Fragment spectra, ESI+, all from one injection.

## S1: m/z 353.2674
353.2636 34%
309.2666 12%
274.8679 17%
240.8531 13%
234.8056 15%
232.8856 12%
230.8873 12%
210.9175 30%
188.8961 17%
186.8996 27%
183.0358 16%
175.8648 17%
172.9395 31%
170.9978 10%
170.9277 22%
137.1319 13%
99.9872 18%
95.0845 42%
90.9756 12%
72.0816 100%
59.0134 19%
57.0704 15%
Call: Small ions: 137.1319 C10H17+, 72.0816 C4H10N+, 59.0134 C2H3O2+, 57.0704 C4H9+.

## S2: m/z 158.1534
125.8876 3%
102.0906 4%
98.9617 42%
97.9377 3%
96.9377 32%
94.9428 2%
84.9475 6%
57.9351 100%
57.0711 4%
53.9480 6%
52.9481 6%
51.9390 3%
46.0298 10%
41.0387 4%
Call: Tentative composition C9H20NO+. This spectrum alone may not be enough to confirm it. Some main peaks are unassigned, so the spectrum may be mixed.

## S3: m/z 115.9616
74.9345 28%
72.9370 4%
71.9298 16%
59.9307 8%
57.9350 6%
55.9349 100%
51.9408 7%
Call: Reads as inorganic or metal-containing ion. (p = 0.80).

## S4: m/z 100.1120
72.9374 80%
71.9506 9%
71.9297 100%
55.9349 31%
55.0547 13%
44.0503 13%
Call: Ion C6H14N+, likely [M+H]+ of C6H13N; structure open. Some main peaks are unassigned, so the spectrum may be mixed.

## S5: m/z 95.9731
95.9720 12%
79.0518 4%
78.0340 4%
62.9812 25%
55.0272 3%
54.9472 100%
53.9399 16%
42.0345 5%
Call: Reads as inorganic or metal-containing ion. (p = 0.80).

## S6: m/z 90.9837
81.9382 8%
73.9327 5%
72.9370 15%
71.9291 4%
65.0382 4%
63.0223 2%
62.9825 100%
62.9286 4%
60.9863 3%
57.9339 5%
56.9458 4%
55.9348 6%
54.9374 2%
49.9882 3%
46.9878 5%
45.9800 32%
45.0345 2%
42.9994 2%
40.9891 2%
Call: Reads as inorganic or metal-containing ion. (p = 0.80).

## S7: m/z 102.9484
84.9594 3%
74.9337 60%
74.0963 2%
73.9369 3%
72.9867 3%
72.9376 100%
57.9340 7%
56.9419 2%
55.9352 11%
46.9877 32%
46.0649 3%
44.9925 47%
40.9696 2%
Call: Reads as inorganic or metal-containing ion. (p = 0.80).

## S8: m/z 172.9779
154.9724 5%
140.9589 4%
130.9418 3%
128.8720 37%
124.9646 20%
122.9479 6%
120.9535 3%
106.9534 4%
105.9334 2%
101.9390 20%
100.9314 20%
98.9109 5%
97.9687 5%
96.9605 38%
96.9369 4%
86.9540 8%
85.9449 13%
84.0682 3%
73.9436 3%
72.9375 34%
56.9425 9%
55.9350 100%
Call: Reads as inorganic or metal-containing ion. (p = 0.80).

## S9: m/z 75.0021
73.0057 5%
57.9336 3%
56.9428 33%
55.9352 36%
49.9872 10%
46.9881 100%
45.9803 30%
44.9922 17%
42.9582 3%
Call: Reads as inorganic or metal-containing ion. (p = 0.80).

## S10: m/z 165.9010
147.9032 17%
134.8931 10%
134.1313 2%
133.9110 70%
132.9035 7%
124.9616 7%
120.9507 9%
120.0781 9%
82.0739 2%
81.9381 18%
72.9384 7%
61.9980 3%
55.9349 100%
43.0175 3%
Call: Reads as inorganic or metal-containing ion. (p = 0.80).

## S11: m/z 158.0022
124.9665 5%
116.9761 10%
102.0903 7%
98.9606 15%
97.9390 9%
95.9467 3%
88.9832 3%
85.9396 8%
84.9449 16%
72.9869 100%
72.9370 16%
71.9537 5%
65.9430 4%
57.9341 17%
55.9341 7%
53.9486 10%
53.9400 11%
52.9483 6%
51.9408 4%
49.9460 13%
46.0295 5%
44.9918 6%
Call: Reads as inorganic or metal-containing ion. A better scan would help confirm this. (p = 0.78).

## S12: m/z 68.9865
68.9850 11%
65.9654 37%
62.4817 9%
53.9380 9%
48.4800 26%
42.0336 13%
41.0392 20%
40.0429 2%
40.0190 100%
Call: Reads as inorganic or metal-containing ion. A better scan would help confirm this. (p = 0.75).

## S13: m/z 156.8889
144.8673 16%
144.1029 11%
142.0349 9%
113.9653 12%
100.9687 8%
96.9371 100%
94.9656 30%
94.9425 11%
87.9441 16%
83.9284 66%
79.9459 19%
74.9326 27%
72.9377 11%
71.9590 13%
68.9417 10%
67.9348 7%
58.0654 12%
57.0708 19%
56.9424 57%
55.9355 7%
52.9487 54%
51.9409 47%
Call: No annotation.

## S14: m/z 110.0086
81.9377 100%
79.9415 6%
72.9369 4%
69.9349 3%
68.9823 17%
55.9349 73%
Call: Reads as inorganic or metal-containing ion. (p = 0.80).

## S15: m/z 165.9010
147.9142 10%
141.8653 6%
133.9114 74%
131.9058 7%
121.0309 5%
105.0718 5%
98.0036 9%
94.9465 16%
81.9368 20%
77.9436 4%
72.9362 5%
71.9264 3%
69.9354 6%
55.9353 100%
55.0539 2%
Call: Reads as inorganic or metal-containing ion. (p = 0.80).

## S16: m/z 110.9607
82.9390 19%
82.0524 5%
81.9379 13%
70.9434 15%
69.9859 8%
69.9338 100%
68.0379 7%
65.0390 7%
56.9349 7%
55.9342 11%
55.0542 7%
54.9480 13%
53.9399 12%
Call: Reads as inorganic or metal-containing ion. (p = 0.80).

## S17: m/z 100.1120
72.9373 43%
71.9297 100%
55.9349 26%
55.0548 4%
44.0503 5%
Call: Tentative composition C6H14N+. This spectrum alone may not be enough to confirm it. Some main peaks are unassigned, so the spectrum may be mixed.

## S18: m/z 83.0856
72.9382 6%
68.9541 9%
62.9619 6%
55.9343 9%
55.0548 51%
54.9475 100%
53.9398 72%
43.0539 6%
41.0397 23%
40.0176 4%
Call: Tentative composition C6H11+. This spectrum alone may not be enough to confirm it. Some main peaks are unassigned, so the spectrum may be mixed.

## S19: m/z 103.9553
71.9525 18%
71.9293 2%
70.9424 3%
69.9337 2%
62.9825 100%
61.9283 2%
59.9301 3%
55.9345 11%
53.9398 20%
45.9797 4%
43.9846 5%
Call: Reads as inorganic or metal-containing ion. (p = 0.80).

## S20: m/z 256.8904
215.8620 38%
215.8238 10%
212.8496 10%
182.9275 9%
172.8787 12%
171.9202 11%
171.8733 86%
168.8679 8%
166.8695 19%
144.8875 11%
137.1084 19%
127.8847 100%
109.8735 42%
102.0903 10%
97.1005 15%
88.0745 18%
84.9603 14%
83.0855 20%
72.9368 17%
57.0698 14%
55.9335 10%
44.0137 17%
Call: No annotation.

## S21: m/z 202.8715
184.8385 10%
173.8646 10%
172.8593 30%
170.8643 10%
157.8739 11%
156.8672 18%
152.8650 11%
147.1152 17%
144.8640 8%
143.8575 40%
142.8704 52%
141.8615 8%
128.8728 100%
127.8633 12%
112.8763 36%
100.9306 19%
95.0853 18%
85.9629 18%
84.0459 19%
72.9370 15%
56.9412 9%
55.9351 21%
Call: Reads as inorganic or metal-containing ion. (p = 0.80).

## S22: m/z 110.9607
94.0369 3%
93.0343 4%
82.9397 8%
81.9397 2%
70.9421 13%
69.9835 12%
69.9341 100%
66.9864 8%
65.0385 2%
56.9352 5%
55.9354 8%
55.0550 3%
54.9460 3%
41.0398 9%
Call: Reads as inorganic or metal-containing ion. (p = 0.80).

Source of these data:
Source: Homo sapiens
Acquired on: 6545 Q-TOF LC/MS
Data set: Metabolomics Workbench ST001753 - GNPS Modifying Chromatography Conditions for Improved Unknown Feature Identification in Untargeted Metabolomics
